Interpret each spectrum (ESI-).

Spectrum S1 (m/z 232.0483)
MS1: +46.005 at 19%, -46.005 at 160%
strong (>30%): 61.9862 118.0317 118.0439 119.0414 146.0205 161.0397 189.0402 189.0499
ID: Best ion formula, uncertain: C9H6N5O3-. A better scan would help confirm this. Some main peaks are unassigned, so the spectrum may be mixed. Elutes at 150 s.

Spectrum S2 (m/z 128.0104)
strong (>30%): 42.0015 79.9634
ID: Ion formula C3H2N3O3-; adduct and structure open. Some main peaks are unassigned, so the spectrum may be mixed. The spectrum may be mixed. Elutes at 152 s.

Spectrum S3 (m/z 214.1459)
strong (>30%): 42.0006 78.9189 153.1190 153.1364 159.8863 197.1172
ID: Best ion formula, uncertain: C11H20NO3-. A better scan would help confirm this. Some main peaks are unassigned, so the spectrum may be mixed. Elutes at 153 s.

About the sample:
Sample origin: Homo sapiens
Mass spectrometer: ABI Sciex 6600 TripleTOF
Genotype: circLARP2 knockout
Strain: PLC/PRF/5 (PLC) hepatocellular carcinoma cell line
Material: Cultured cells
Run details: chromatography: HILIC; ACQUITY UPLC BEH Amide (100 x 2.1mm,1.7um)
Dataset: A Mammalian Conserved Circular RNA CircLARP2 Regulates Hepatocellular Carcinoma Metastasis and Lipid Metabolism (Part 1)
